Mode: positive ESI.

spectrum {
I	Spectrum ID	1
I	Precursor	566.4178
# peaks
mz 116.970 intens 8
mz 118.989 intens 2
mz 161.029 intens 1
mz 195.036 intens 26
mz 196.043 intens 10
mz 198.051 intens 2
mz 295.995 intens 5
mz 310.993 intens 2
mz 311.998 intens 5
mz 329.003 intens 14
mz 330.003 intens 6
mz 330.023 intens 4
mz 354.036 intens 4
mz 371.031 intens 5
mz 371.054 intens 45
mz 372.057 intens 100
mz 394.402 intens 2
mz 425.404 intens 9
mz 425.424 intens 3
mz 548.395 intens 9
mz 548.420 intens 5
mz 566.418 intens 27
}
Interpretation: Composition C29H61NO7P+; not identified further. Much of the strong signal is not assigned to this ion. tR 5.3 min.

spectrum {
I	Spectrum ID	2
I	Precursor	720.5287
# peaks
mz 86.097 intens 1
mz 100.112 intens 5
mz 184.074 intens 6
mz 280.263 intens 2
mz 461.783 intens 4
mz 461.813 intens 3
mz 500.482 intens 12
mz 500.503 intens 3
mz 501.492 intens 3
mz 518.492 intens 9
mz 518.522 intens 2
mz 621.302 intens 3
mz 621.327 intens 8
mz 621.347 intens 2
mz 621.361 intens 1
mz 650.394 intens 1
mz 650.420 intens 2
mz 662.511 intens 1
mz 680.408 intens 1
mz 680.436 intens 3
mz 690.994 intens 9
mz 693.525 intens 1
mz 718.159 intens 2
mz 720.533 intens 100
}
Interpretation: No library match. Formula: undetermined. Fragments with one fitting formula: 100.112 C6H14N+, 86.097 C5H12N+. tR 5.4 min.

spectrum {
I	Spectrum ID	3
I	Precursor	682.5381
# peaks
mz 95.085 intens 1
mz 123.117 intens 1
mz 131.086 intens 1
mz 147.119 intens 2
mz 149.130 intens 1
mz 161.134 intens 2
mz 163.148 intens 1
mz 169.104 intens 1
mz 171.118 intens 2
mz 175.146 intens 2
mz 183.118 intens 1
mz 187.149 intens 1
mz 203.184 intens 1
mz 215.178 intens 1
mz 225.162 intens 1
mz 227.179 intens 2
mz 269.223 intens 2
mz 287.239 intens 2
mz 293.231 intens 4 C15H33O5+
mz 311.237 intens 7 C22H31O+
mz 337.271 intens 58
mz 339.302 intens 1
mz 361.276 intens 11 C23H37O3+
mz 385.275 intens 9 C25H37O3+
mz 647.501 intens 38 C43H67O4+
mz 665.443 intens 2
mz 665.515 intens 28 C43H69O5+
mz 682.537 intens 100 precursor
}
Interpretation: Composition C43H72NO5+; not identified further. Likely class: Glycerolipids. Estimated probability 1.00. tR 7.2 min.

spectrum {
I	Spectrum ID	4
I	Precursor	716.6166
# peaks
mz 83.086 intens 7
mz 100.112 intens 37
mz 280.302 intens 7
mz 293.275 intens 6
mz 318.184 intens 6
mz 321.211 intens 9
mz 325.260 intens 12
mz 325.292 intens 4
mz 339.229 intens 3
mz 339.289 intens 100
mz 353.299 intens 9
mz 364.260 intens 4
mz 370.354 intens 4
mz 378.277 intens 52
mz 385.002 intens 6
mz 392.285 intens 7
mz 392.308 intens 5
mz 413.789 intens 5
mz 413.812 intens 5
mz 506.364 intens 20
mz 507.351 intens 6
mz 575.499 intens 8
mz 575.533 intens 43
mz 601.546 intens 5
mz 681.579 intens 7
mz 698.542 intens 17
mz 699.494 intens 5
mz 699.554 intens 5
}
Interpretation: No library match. Formula: undetermined. Fragments with one fitting formula: 100.112 C6H14N+, 83.086 C6H11+. tR 7.5 min.

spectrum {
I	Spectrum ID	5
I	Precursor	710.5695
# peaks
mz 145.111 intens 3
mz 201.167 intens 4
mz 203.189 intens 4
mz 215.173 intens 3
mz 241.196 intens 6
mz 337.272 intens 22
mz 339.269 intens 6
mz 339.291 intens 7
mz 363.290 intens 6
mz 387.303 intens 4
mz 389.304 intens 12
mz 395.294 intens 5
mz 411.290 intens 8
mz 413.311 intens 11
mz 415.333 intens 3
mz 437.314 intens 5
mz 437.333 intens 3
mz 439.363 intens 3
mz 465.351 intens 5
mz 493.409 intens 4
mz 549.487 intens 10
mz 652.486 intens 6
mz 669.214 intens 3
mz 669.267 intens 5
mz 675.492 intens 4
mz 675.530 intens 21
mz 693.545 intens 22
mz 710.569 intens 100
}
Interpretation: Composition C45H76NO5+; not identified further. tR 7.6 min.

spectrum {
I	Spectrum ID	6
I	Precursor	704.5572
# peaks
mz 59.069 intens 1
mz 165.091 intens 1
mz 184.073 intens 5 C5H15NO4P+
mz 185.075 intens 1
mz 257.241 intens 1
mz 282.277 intens 1
mz 294.314 intens 2
mz 307.294 intens 3
mz 313.275 intens 24 C19H37O3+
mz 341.302 intens 1
mz 373.083 intens 1
mz 392.292 intens 12 C20H43NO4P+
mz 392.326 intens 1
mz 429.371 intens 6
mz 430.367 intens 5
mz 436.280 intens 3 C21H43NO6P+
mz 563.525 intens 8
mz 563.550 intens 2
mz 686.550 intens 3 C39H77NO6P+
mz 687.474 intens 1
mz 704.565 intens 100 precursor
}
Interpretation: Likely the lipid PE O-34:1 (C39H78NO7P, [M+H]+). A better scan would help confirm this. Estimated probability 0.75. tR 7.7 min.

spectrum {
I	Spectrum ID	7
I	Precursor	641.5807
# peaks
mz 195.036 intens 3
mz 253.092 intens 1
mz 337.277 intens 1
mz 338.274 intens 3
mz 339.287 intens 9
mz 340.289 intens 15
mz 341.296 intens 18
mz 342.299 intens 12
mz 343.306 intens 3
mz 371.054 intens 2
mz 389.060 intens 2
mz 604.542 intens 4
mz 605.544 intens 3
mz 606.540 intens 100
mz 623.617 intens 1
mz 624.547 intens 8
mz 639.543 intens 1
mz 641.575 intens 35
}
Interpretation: Best ion formula, uncertain: C38H77N2O5+. Another ion of the same compound would help confirm this. tR 8.2 min.

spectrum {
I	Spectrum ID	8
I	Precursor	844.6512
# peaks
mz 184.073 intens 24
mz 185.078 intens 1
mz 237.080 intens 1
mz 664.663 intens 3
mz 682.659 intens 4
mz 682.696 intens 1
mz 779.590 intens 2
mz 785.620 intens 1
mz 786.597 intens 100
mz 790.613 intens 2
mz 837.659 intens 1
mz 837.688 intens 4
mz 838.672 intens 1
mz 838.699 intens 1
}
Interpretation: Best ion formula, uncertain: C49H92NNaO6P+. Another ion of the same compound would help confirm this. tR 8.3 min.

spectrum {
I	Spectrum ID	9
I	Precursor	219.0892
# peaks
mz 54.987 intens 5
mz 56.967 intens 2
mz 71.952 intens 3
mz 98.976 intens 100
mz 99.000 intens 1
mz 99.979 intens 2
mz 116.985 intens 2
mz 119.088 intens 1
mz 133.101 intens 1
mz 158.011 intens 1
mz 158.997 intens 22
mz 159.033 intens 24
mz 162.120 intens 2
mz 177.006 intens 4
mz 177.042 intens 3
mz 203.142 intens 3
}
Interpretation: Likely metal adduct ion. Estimated probability 0.71. tR 8.5 min.

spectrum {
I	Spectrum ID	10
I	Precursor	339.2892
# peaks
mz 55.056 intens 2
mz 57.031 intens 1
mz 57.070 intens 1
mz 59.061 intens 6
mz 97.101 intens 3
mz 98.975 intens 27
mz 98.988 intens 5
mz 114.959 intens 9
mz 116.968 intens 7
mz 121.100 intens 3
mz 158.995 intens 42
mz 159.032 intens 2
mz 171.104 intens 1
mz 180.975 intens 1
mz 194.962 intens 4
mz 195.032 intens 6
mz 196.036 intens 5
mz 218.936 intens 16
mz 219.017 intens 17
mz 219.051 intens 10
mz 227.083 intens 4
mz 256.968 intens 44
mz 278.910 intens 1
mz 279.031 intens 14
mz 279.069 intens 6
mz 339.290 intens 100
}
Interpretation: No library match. Formula: undetermined. Fragments with one fitting formula: 97.101 C7H13+, 59.061 C2H7N2+. tR 8.6 min.

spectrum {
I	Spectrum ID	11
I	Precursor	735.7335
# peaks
mz 184.070 intens 1
mz 250.253 intens 6 C17H32N+
mz 252.274 intens 2
mz 264.268 intens 15 C18H34N+
mz 268.258 intens 2
mz 282.280 intens 2
mz 418.348 intens 2
mz 419.335 intens 2
mz 588.612 intens 2
mz 600.604 intens 8
mz 618.617 intens 100 C41H80NO2+
mz 636.628 intens 26 C41H82NO3+
mz 675.613 intens 1
mz 735.731 intens 18 precursor
}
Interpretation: A weak lead: Cer 47:2;O2, C47H91NO3, [M+NH4]+. Estimated probability 0.69. tR 8.8 min.

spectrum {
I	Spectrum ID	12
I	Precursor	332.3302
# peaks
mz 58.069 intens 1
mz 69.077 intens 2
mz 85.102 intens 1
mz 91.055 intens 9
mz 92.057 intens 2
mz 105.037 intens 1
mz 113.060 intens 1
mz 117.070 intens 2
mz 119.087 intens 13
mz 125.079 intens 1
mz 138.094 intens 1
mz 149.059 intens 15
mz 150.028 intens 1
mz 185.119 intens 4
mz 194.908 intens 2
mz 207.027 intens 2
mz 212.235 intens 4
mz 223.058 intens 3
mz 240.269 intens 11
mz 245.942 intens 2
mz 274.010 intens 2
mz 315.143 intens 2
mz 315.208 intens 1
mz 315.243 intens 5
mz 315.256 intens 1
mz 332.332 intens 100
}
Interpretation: Best ion formula, uncertain: C23H42N+. tR 8.9 min.

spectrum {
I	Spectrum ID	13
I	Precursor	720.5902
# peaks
mz 109.106 intens 2
mz 135.117 intens 5 C10H15+
mz 161.135 intens 2
mz 184.073 intens 4
mz 243.208 intens 4
mz 253.259 intens 2
mz 259.249 intens 7
mz 310.330 intens 3
mz 335.217 intens 7
mz 337.275 intens 11 C21H37O3+
mz 368.178 intens 3
mz 369.353 intens 100 C27H45+
mz 381.326 intens 6
mz 423.375 intens 10
mz 423.389 intens 4
mz 449.371 intens 3
mz 537.491 intens 5
mz 579.529 intens 26
mz 579.553 intens 9 C41H71O+
mz 579.574 intens 7
mz 652.684 intens 3
mz 660.584 intens 4
mz 685.559 intens 10 C47H73O3+
mz 685.599 intens 20
mz 685.633 intens 9
mz 703.540 intens 3
mz 703.554 intens 6
mz 703.583 intens 10
}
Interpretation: Best ion formula, uncertain: C47H78NO4+. Estimated probability 0.52. tR 9.1 min.

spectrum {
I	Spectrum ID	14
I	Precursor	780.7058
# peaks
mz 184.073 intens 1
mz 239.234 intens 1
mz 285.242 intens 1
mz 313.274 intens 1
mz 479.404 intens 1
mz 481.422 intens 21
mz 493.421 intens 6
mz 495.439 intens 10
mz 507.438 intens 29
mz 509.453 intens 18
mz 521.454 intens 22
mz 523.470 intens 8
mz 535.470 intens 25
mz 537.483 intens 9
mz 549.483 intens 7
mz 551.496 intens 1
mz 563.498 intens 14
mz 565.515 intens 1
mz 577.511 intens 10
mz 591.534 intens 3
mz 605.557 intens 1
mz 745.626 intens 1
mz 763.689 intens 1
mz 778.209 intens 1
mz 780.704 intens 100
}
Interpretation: Composition C48H94NO6+; not identified further. A better scan would help confirm this. tR 10.0 min.

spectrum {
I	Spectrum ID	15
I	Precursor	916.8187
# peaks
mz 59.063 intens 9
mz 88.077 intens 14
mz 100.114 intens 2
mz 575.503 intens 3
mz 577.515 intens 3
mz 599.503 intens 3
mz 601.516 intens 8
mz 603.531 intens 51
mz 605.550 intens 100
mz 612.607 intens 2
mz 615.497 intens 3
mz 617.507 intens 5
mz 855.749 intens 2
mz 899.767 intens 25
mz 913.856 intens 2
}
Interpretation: Best ion formula, uncertain: C58H108NO6+. tR 10.2 min.

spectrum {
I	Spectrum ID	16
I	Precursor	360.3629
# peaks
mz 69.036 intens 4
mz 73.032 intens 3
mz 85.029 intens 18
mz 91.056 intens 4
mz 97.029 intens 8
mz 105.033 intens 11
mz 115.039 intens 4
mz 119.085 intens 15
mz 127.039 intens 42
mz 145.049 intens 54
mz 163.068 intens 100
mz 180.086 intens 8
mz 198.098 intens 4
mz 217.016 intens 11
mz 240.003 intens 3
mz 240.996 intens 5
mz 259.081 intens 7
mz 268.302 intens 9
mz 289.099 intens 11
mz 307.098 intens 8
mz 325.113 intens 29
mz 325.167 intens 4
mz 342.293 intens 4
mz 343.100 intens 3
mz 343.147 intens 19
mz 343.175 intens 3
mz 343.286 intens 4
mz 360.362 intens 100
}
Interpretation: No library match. Formula: undetermined. Fragments with one fitting formula: 119.085 C9H11+, 97.029 C5H5O2+, 85.029 C4H5O2+. tR 11.5 min.

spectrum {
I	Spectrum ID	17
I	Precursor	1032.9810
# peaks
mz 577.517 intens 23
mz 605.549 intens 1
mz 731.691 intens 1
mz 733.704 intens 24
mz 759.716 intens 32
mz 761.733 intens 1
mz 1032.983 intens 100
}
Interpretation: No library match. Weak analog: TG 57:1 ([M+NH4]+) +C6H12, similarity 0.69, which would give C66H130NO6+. Formula: undetermined. tR 12.5 min.

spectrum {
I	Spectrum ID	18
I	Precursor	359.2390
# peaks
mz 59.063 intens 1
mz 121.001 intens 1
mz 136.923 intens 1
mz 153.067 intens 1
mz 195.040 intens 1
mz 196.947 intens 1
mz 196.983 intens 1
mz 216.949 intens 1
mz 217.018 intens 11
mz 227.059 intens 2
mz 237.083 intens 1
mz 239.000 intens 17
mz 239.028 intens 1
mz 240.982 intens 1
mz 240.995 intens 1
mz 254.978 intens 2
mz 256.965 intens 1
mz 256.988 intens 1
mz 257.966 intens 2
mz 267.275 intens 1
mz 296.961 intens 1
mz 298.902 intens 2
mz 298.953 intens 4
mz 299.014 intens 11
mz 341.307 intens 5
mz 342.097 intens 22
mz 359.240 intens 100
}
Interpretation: Best ion formula, uncertain: C17H36NaO6+. Another ion of the same compound would help confirm this. tR 14.1 min.

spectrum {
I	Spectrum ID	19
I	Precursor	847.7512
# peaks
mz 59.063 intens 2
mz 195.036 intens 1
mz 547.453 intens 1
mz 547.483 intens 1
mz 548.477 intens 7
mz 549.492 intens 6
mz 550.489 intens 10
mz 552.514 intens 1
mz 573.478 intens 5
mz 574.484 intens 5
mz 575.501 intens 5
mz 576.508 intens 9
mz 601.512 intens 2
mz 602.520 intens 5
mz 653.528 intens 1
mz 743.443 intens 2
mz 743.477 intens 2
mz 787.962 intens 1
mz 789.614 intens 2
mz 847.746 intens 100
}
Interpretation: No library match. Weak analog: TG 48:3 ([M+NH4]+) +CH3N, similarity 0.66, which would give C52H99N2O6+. Formula: undetermined. tR 14.6 min.

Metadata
Sample origin: Homo sapiens
Method: positive mode QTOF
Material: fasted plasma
Clinical group: bipolar disorder (type I)
Title: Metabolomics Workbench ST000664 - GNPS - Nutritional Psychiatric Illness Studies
